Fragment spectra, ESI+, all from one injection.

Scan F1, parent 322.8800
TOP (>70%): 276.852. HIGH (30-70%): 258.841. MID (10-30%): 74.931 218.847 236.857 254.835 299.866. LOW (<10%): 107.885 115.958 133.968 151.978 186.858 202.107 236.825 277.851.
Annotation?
Likely inorganic or metal-containing ion. RT 191 s.

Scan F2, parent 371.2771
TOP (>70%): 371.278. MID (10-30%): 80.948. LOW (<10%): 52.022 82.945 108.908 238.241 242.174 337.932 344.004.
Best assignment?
The ion is C19H40NaO5+. This ion alone may not settle the call. RT 142 s.

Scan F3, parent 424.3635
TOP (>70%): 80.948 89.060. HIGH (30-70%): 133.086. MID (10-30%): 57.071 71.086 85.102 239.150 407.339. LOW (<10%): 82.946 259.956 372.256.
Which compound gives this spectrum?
Likely Laureth-5, CCCCCCCCCCCCOCCOCCOCCOCCOCCO or a close isomer (C22H46O6, [M+NH4]+). Likely class: Organooxygen compounds. RT 149 s.
Chance of each structure for C22H46O6 [M+NH4]+: 0.33 Laureth-5, CCCCCCCCCCCCOCCOCCOCCOCCOCCO | 0.07 CCCCCC(C)CCCCCOCCOCCOCCOCCOCCO | 0.06 CCCCCCCCC(C)CCOCCOCCOCCOCCOCCO | 0.03 CCCCCCC(C)CCCCOCCOCCOCCOCCOCCO | 0.51 something else
Assigned peaks: 57.071 C4H9+ | 71.086 C5H11+ | 85.102 C6H13+ | 239.150 C10H23O6+

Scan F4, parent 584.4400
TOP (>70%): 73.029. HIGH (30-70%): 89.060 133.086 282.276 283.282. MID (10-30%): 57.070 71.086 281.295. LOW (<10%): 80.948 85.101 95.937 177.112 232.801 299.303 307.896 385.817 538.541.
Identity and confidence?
C29H62NO10+; most likely C29H58O10 as [M+NH4]+. No structure assigned. A better scan would help confirm this. RT 154 s.
Chance of each structure for C29H58O10 [M+NH4]+: 0.06 CCCCCCCCCCCC1OCC(COCCOCCOCCOCCOCCOCCOCCO)O1 | 0.05 CCCCCCCCCCCCOCCOCCOCCOCCOCCOCCOCCOCCOC=O (in silico) | 0.03 CCCCCCCCCCOCCOCCOCCOCCOCCOCCOCCOCCC(=O)OCC | 0.86 something else
Assigned peaks: 57.070 C4H9+ | 71.086 C5H11+ | 73.029 C3H5O2+ | 85.101 C6H13+ | 89.060 C4H9O2+ | 133.086 C6H13O3+ | 177.112 C8H17O4+

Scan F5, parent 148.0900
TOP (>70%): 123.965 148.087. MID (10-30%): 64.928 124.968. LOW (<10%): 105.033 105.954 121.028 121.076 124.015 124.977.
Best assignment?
Likely inorganic or metal-containing ion. RT 185 s.

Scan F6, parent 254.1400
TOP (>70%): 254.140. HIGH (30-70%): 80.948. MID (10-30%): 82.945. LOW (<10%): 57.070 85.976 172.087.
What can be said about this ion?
Not annotated. RT 178 s.

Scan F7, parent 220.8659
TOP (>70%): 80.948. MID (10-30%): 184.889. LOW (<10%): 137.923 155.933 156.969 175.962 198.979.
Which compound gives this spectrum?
Likely inorganic or metal-containing ion. RT 172 s.

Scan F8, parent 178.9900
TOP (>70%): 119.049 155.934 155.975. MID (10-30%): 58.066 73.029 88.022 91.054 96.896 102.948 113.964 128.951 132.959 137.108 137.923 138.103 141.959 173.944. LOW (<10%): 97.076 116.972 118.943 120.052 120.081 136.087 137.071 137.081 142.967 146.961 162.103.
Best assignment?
Likely iron adduct ion: FeC6H7N2O+. A better scan would help confirm this. RT 173 s.

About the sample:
Acquired on: Q Exactive
Method: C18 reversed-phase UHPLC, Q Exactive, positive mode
Run type: blank
Title: EMP 500 Metabolomics
Keywords: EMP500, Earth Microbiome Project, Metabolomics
